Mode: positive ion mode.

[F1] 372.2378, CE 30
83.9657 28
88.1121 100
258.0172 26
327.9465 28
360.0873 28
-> Best ion formula, uncertain: C19H34NO6+. Another ion of the same compound would help confirm this. Much of the strong signal is not assigned to this ion. The spectrum may be mixed. Elutes at 2.9 min.

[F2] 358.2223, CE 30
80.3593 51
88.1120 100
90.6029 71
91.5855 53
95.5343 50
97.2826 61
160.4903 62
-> Best ion formula, uncertain: C18H32NO6+. Another ion of the same compound would help confirm this. Much of the strong signal is not assigned to this ion. The spectrum may be mixed. Elutes at 2.9 min.

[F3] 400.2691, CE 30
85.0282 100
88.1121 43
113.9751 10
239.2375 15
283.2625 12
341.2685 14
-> Best ion formula, uncertain: C21H38NO6+. Confidence 0.64. The spectrum may be mixed. Elutes at 2.9 min.
Fragment ions: m/z 341.2685 C20H37O4+ (CHNO2 lost); m/z 283.2625 C18H35O2+; m/z 88.1121 C5H14N+; m/z 85.0282 C4H5O2+

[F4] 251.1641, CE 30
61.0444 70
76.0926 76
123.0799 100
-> Best ion formula, uncertain: C15H23O3+. Elutes at 2.9 min.

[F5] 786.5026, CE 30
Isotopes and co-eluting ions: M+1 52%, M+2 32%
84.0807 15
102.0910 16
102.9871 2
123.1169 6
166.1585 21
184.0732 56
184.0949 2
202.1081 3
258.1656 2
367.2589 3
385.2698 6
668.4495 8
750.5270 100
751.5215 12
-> Low-mass fragments fit 166.1585 C11H20N+, 123.1169 C9H15+, 102.0910 C5H12NO+, 84.0807 C5H10N+. Elutes at 2.9 min.

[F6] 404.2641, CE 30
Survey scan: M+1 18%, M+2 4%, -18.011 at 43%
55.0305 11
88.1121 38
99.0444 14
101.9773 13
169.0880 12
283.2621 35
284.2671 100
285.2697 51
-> Best ion formula, uncertain: C20H38NO7+. A better scan would help confirm this. Much of the strong signal is not assigned to this ion. Elutes at 2.9 min.

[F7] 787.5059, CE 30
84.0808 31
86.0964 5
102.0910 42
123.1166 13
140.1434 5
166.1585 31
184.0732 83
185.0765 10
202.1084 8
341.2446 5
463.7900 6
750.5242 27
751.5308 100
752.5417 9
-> Low-mass fragments fit 166.1585 C11H20N+, 140.1434 C9H18N+, 123.1166 C9H15+, 102.0910 C5H12NO+, 86.0964 C5H12N+, 84.0808 C5H10N+. Elutes at 2.9 min.

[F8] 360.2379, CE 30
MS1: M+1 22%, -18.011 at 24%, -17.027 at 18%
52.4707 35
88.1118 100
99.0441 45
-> The ion is C18H34NO6+. A better scan would help confirm this. Confidence 0.91. Elutes at 2.9 min.
Fragment ions: m/z 99.0441 C5H7O2+; m/z 88.1118 C5H14N+

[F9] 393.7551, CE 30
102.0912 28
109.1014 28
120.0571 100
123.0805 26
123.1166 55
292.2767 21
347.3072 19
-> Low-mass fragments fit 123.1166 C9H15+, 123.0805 C8H11O+, 109.1014 C8H13+, 102.0912 C5H12NO+. The spectrum may be mixed. Elutes at 2.9 min.

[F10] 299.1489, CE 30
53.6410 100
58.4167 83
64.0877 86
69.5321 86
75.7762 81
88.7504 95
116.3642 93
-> Best ion formula, uncertain: C15H23O6+. Another ion of the same compound would help confirm this. Much of the strong signal is not assigned to this ion. The spectrum may be mixed. Elutes at 2.9 min.

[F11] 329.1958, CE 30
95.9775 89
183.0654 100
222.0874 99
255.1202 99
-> Best ion formula, uncertain: C17H29O6+. Another ion of the same compound would help confirm this. The spectrum may be mixed. Elutes at 2.9 min.

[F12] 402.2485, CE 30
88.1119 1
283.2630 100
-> Best ion formula, uncertain: C20H36NO7+. Another ion of the same compound would help confirm this. Confidence 0.81. The spectrum may be mixed. Elutes at 2.9 min.
Fragment ions: m/z 283.2630 C18H35O2+

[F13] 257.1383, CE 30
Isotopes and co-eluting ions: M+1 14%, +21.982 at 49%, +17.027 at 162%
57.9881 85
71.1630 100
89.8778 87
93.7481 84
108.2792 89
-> The ion is C13H21O5+. Another ion of the same compound would help confirm this. Much of the strong signal is not assigned to this ion. Elutes at 2.9 min.

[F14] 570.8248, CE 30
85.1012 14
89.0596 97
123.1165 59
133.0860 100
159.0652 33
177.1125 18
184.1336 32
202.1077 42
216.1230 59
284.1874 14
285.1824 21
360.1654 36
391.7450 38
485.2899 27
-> Low-mass fragments fit 159.0652 C7H11O4+, 133.0860 C6H13O3+, 123.1165 C9H15+, 89.0596 C4H9O2+, 85.1012 C6H13+. The spectrum may be mixed. Elutes at 2.9 min.

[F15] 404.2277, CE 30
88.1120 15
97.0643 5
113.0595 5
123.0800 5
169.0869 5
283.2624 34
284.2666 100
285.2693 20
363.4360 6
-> Low-mass fragments fit 123.0800 C8H11O+, 97.0643 C6H9O+, 88.1120 C5H14N+. The spectrum may be mixed. Elutes at 2.9 min.

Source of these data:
Organism or sample type: Caenorhabditis elegans
MS platform: Thermo Orbitrap ID-X Tribrid
Study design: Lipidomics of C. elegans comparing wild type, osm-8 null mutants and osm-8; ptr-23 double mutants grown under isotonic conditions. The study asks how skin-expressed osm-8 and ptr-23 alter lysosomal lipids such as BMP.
Material: whole worms (day 1 adults)
Medium: NGM plates with OP50, 51 mM NaCl
Method: positive mode lipidomics, C18
Genotype: osm-8(dr170) mutant
Time: day 1 adult
Data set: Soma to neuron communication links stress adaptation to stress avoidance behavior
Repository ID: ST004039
